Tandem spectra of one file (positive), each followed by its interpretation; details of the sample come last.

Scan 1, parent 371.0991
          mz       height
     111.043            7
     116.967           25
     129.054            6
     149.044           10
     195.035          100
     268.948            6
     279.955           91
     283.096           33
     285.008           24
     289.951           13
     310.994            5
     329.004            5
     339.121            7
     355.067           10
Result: Low-mass fragments fit 149.044 C5H9O5+, 111.043 C6H7O2+. RT 0.1 min.

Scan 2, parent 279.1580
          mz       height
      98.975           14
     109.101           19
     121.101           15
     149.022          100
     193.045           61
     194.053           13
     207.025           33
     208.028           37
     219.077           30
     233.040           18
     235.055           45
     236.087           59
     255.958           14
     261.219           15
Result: Best ion formula, uncertain: C16H23O4+. This scan alone may not settle the call. RT 0.6 min.

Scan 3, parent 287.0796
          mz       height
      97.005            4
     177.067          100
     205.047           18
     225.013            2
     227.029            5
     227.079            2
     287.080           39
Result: Formula candidates: C9H21O6P2+ (score 0.17, explains 61%). RT 0.7 min.

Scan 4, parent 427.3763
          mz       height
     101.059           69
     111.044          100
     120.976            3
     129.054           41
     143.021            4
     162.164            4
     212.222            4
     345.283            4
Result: C26H51O4+; most likely C26H50O4 as [M+H]+. No structure assigned. RT 0.7 min.
Peaks: 129.054 C6H9O3+; 111.044 C6H7O2+; 101.059 C5H9O2+
Possible structures for C26H50O4 [M+H]+ (probability): 0.21 bis(8-methylnonyl) hexanedioate, CC(C)CCCCCCCOC(=O)CCCCC(=O)OCCCCCCCC(C)C; 0.08 didecyl hexanedioate, CCCCCCCCCCOC(=O)CCCCC(=O)OCCCCCCCCCC; 0.03 bis(5-methyl-2-propan-2-ylhexyl) hexanedioate, CC(C)CCC(COC(=O)CCCCC(=O)OCC(CCC(C)C)C(C)C)C(C)C; 0.68 not listed

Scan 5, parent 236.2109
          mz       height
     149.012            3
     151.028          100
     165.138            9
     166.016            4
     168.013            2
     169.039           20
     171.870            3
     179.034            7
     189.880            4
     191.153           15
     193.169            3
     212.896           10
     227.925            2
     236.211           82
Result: Losses from the precursor: C2H7N to 191.153. Low-mass fragments fit 165.138 C10H17N2+. RT 0.8 min.

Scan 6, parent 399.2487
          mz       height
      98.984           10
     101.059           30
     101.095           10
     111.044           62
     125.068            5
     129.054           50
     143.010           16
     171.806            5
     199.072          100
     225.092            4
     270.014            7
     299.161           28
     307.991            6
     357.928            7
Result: [M+H]+ of C18H39O7P; probably Tri(butoxyethyl)phosphate, CCCCOCCOP(=O)(OCCOCCCC)OCCOCCCC or a near isomer. Class: Organic phosphoric acids and derivatives. RT 1.0 min.
Peaks: 299.161 C12H28O6P+; 199.072 C6H16O5P+; 143.010 C2H8O5P+; 129.054 C6H9O3+; 111.044 C6H7O2+; 101.095 C6H13O+; 101.059 C5H9O2+; 98.984 H4O4P+
Possible structures for C18H39O7P [M+H]+ (probability): 0.42 Tri(butoxyethyl)phosphate, CCCCOCCOP(=O)(OCCOCCCC)OCCOCCCC; 0.58 not listed

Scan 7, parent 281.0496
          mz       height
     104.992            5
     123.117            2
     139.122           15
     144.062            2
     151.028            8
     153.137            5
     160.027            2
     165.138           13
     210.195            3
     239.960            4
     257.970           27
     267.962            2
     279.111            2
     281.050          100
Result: Unknown. RT 1.0 min.

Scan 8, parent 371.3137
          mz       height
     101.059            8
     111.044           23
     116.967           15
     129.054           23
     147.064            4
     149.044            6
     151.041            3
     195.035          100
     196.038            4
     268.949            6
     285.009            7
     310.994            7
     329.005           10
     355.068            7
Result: Ion formula C22H43O4+; adduct and structure open. Much of the strong signal is not assigned to this ion. RT 1.2 min.

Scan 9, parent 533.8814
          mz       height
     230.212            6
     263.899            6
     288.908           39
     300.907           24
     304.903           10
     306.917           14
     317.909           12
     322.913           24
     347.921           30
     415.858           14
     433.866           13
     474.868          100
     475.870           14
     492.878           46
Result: Likely inorganic or metal-containing ion. RT 1.3 min.

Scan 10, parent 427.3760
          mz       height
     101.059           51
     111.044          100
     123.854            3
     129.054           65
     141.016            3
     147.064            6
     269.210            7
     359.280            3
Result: C26H51O4+; most likely C26H50O4 as [M+H]+. No structure assigned. Class: Fatty Acyls. RT 1.7 min.
Peaks: 269.210 C16H29O3+; 147.064 C6H11O4+; 129.054 C6H9O3+; 111.044 C6H7O2+; 101.059 C5H9O2+
Possible structures for C26H50O4 [M+H]+ (probability): 0.21 bis(8-methylnonyl) hexanedioate, CC(C)CCCCCCCOC(=O)CCCCC(=O)OCCCCCCCC(C)C; 0.08 didecyl hexanedioate, CCCCCCCCCCOC(=O)CCCCC(=O)OCCCCCCCCCC; 0.03 bis(5-methyl-2-propan-2-ylhexyl) hexanedioate, CC(C)CCC(COC(=O)CCCCC(=O)OCC(CCC(C)C)C(C)C)C(C)C; 0.68 not listed

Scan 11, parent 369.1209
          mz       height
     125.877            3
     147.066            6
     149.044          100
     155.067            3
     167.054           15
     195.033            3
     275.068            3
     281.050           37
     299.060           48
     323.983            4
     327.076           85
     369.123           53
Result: Low-mass fragments fit 149.044 C5H9O5+, 147.066 C7H7N4+. RT 1.9 min.

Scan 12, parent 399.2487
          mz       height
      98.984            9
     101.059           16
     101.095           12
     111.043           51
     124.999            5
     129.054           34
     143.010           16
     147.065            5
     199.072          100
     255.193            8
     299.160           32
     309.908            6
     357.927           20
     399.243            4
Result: [M+H]+ of C18H39O7P; probably Tri(butoxyethyl)phosphate, CCCCOCCOP(=O)(OCCOCCCC)OCCOCCCC or a near isomer. RT 2.1 min.
Peaks: 299.160 C12H28O6P+; 199.072 C6H16O5P+; 147.065 C6H11O4+; 143.010 C2H8O5P+; 129.054 C6H9O3+; 124.999 C2H6O4P+; 111.043 C6H7O2+; 101.095 C6H13O+; 101.059 C5H9O2+; 98.984 H4O4P+
Possible structures for C18H39O7P [M+H]+ (probability): 0.43 Tri(butoxyethyl)phosphate, CCCCOCCOP(=O)(OCCOCCCC)OCCOCCCC; 0.57 not listed

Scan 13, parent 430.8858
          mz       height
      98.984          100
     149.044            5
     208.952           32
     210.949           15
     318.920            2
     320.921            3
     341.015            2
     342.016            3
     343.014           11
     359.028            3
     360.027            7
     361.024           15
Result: Likely inorganic or metal-containing ion. RT 2.1 min.

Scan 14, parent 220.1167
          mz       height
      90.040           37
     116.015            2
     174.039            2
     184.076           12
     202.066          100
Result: Best ion formula, uncertain: C9H18NO5+. Much of the strong signal is not assigned to this ion. RT 2.8 min.

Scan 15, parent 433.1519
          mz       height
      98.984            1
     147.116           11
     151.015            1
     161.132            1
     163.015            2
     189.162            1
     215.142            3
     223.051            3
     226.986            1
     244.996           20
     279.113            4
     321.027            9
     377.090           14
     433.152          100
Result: Formula candidates: C19H31O7P2+ (score 0.09, explains 97%). Losses from the precursor: C4H8 to 377.090. Low-mass fragments fit 161.132 C12H17+, 147.116 C11H15+. RT 2.9 min.

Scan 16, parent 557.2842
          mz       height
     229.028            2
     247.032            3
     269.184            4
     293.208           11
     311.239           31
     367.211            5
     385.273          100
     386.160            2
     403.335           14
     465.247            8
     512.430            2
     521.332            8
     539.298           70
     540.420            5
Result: Best ion formula, uncertain: C28H46O9P+. RT 2.9 min.

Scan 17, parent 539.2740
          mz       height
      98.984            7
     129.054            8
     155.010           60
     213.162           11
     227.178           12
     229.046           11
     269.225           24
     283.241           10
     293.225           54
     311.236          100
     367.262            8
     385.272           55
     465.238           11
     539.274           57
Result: Best ion formula, uncertain: C28H44O8P+. Another ion of the same compound would help confirm this. RT 2.9 min.
Peaks: 539.274 C28H44O8P+ precursor; 465.238 C25H38O6P+ (loss of C3H6O2); 385.272 C25H37O3+; 367.262 C25H35O2+; 311.236 C22H31O+; 293.225 C22H29+; 283.241 C21H31+; 269.225 C20H29+; 229.046 C6H14O7P+; 227.178 C17H23+; 213.162 C16H21+; 155.010 C3H8O5P+; 129.054 C6H9O3+; 98.984 H4O4P+

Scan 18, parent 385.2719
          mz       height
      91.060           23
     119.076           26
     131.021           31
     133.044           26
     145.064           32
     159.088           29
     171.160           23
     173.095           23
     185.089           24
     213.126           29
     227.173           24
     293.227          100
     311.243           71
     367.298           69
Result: Ion formula C25H37O3+; adduct and structure open. This scan alone may not settle the call. Much of the strong signal is not assigned to this ion. RT 3.0 min.

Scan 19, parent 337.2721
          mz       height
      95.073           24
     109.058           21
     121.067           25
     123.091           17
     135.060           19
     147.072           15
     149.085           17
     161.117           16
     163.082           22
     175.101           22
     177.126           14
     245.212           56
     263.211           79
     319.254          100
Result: Ion formula C21H37O3+; adduct and structure open. This scan alone may not settle the call. Much of the strong signal is not assigned to this ion. RT 3.0 min.

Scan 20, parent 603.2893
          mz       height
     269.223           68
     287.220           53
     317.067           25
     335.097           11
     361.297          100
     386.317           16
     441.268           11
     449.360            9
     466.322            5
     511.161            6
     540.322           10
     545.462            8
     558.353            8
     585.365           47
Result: Best ion formula, uncertain: C29H48O11P+. This scan alone may not settle the call. RT 3.0 min.

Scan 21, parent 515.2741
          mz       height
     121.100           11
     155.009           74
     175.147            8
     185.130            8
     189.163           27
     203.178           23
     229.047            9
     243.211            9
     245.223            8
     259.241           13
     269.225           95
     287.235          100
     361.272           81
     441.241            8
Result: Best ion formula, uncertain: C26H44O8P+. RT 3.2 min.
Peaks: 361.272 C23H37O3+; 287.235 C20H31O+; 269.225 C20H29+; 259.241 C19H31+; 229.047 C6H14O7P+; 203.178 C15H23+; 189.163 C14H21+; 175.147 C13H19+; 155.009 C3H8O5P+; 121.100 C9H13+

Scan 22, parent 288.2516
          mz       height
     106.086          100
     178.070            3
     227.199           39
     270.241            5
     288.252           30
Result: [M+H]+ of C16H33NO3; probably Lauryl diethanolamide, CCCCCCCCCCCC(=O)N(CCO)CCO or a near isomer. Class: Fatty Acyls. RT 3.2 min.
Peaks: 288.252 C16H34NO3+ precursor; 270.241 C16H32NO2+ (loss of H2O); 227.199 C14H27O2+ (loss of C2H7NO); 106.086 C4H12NO2+
Possible structures for C16H33NO3 [M+H]+ (probability): 0.43 Lauryl diethanolamide, CCCCCCCCCCCC(=O)N(CCO)CCO; 0.57 not listed

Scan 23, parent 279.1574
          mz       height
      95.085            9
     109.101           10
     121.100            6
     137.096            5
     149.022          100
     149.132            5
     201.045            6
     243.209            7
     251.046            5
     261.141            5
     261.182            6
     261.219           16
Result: C16H23O4+; most likely C16H22O4 as [M+H]+. No structure assigned. RT 3.2 min.
Peaks: 149.132 C11H17+; 149.022 C8H5O3+; 137.096 C9H13O+; 121.100 C9H13+; 109.101 C8H13+; 95.085 C7H11+
Possible structures for C16H22O4 [M+H]+ (probability): 0.30 Dibutyl phthalate, CCCCOC(=O)c1ccccc1C(=O)OCCCC; 0.07 Diisobutyl phthalate, CC(C)COC(=O)c1ccccc1C(=O)OCC(C)C; 0.05 MEHP, CCCCC(CC)COC(=O)c1ccccc1C(=O)O; 0.58 not listed

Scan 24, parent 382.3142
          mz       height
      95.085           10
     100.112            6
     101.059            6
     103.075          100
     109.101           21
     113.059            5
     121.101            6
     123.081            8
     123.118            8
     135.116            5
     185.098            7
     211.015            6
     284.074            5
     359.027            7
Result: Low-mass fragments fit 135.116 C10H15+, 123.081 C8H11O+, 121.101 C9H13+, 109.101 C8H13+, 103.075 C5H11O2+, 100.112 C6H14N+, 95.085 C7H11+. RT 3.3 min.

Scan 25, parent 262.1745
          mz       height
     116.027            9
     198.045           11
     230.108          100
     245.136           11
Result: Best ion formula, uncertain: C11H24N3O4+. This scan alone may not settle the call. Much of the strong signal is not assigned to this ion. RT 3.4 min.

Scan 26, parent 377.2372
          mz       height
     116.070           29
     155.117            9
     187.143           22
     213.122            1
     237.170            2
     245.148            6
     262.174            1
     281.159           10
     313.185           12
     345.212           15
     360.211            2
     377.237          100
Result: [M+H]+ of C16H32N4O6; best candidate, uncertain: COC(=O)NCCCNCCCCN(CCCNC(=O)OC)C(=O)OC. RT 3.4 min.
Peaks: 377.237 C16H33N4O6+ precursor; 360.211 C16H30N3O6+ (loss of NH3); 345.212 C15H29N4O5+ (loss of CH4O); 313.185 C14H25N4O4+ (loss of C2H8O2); 281.159 C13H21N4O3+ (loss of C3H12O3); 245.148 C11H21N2O4+; 213.122 C10H17N2O3+; 187.143 C9H19N2O2+; 155.117 C8H15N2O+; 116.070 C5H10NO2+
Possible structures for C16H32N4O6 [M+H]+ (probability): 0.70 COC(=O)NCCCNCCCCN(CCCNC(=O)OC)C(=O)OC; 0.30 not listed

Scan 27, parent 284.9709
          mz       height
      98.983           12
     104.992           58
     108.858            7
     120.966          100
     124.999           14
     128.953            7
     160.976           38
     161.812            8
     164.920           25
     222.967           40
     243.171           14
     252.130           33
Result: Likely inorganic or metal-containing ion. RT 3.5 min.

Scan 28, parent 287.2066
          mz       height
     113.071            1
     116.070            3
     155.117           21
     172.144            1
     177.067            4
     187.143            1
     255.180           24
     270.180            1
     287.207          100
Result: Formula candidates: C13H27N4O3+ (score 0.76, explains 88%). Top candidate: [M+H]+ of C13H26N4O3. Assuming C13H27N4O3+: fragments: 255.180 C12H23N4O2+, 172.144 C8H18N3O+, 155.117 C8H15N2O+, 116.070 C5H10NO2+, 113.071 C5H9N2O+. Losses from the precursor: CH4O to 255.180. RT 3.7 min.

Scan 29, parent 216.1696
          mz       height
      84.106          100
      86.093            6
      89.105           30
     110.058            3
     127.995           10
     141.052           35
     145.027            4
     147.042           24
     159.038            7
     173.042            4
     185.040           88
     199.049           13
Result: Ion formula C10H22N3O2+; adduct and structure open. This scan alone may not settle the call. Much of the strong signal is not assigned to this ion. RT 3.7 min.

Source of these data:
Sample origin: Mus musculus
MS platform: LTQ Orbitrap Velos Pro
Material: lung
Time: 7 days
Method: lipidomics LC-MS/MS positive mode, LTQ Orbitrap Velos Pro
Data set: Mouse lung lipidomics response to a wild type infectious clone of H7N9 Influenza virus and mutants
Keywords: omics, lipidomics, H7N9
Accession: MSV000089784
